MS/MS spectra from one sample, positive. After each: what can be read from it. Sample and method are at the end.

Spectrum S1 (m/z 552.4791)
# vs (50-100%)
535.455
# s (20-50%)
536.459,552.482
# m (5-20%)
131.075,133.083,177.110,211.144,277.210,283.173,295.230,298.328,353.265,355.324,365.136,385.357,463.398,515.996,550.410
Likely formula C30H62O7 ([M+NH4]+, ion C30H66NO7+). This scan alone may not settle the call. (p = 0.89). Retention time: 8.6 min.
Structure candidates for C30H62O7 [M+NH4]+, most likely first: CCCCCCCCCCCCCCCCCCOCCOCCOCCOCCOCCOCCO 0.39 | something else 0.61

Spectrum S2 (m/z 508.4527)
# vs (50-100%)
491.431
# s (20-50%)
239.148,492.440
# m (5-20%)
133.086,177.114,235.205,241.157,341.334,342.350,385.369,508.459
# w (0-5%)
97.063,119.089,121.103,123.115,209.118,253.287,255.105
Likely formula C28H58O6 ([M+NH4]+, ion C28H62NO6+). This scan alone may not settle the call. (p = 0.87). Retention time: 8.6 min.
Structure candidates for C28H58O6 [M+NH4]+, most likely first: 2-[2-[2-[2-(2-octadecoxyethoxy)ethoxy]ethoxy]ethoxy]ethanol, CCCCCCCCCCCCCCCCCCOCCOCCOCCOCCOCCO 0.36 | something else 0.64

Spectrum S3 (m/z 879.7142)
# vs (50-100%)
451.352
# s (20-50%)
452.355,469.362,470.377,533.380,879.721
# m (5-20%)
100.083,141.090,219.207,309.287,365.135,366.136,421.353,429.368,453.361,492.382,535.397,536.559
Tentative composition C58H96NaO4+. This scan alone may not settle the call. (p = 0.85). Retention time: 8.6 min.

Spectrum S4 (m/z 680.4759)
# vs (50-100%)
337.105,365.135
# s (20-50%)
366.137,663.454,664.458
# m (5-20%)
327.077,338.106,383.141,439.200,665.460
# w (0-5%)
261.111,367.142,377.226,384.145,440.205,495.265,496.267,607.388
Tentative composition C42H67NO4P+. This scan alone may not settle the call. Retention time: 8.9 min.

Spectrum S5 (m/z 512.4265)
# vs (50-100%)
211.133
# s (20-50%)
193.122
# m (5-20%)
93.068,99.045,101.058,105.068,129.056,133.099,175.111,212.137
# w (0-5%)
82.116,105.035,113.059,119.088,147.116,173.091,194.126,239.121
Tentative composition C30H58NO5+. (p = 0.55). Retention time: 8.9 min.

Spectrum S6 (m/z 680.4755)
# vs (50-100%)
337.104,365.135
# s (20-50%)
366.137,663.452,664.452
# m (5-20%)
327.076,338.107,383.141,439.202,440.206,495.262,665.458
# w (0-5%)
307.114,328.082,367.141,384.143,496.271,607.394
Tentative composition C42H67NO4P+. This scan alone may not settle the call. Retention time: 9.0 min.

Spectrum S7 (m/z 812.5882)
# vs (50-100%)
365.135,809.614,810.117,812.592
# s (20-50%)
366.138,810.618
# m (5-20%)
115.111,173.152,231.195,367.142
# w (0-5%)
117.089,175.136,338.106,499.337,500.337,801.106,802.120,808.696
Tentative composition C45H82NO11+. This ion alone may not settle the call. Retention time: 9.3 min.

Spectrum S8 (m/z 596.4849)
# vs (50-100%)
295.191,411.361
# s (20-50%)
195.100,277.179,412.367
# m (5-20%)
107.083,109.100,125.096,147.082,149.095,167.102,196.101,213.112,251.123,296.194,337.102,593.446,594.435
Likely formula C35H62O6 ([M+NH4]+, ion C35H66NO6+). This scan alone may not settle the call. (p = 0.81). Retention time: 9.4 min.

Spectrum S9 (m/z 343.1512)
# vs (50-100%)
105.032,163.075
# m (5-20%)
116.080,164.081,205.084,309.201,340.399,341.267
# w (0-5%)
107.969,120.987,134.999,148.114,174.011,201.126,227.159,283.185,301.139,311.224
[M+H]+ of C20H22O5; probably Di(propylene glycol) dibenzoate, CC(COCC(C)OC(=O)c1ccccc1)OC(=O)c1ccccc1 or a near isomer. (p = 0.81). Retention time: 9.6 min.
Structure candidates for C20H22O5 [M+H]+, most likely first: Di(propylene glycol) dibenzoate, CC(COCC(C)OC(=O)c1ccccc1)OC(=O)c1ccccc1 0.30 | 2-(2-benzoyloxypropoxy)propyl benzoate, CC(COC(=O)c1ccccc1)OCC(C)OC(=O)c1ccccc1 0.11 | 3-(3-benzoyloxypropoxy)propyl benzoate, O=C(OCCCOCCCOC(=O)c1ccccc1)c1ccccc1 0.10 | 2-(1-benzoyloxypropan-2-yloxy)propyl benzoate, CC(COC(=O)c1ccccc1)OC(C)COC(=O)c1ccccc1 0.09 | something else 0.40

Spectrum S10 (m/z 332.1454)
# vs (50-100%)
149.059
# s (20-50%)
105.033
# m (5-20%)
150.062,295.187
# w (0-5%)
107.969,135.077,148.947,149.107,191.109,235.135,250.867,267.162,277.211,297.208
[M+NH4]+ of C18H18O5; probably Diethylene glycol dibenzoate, O=C(OCCOCCOC(=O)c1ccccc1)c1ccccc1 or a near isomer. Class: Benzene and substituted derivatives. (p = 0.87). Retention time: 9.8 min.
Structure candidates for C18H18O5 [M+NH4]+, most likely first: Diethylene glycol dibenzoate, O=C(OCCOCCOC(=O)c1ccccc1)c1ccccc1 0.48 | something else 0.52

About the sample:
Organism or sample type: Homo sapiens
Instrument: maXis
Material: skin swab
Data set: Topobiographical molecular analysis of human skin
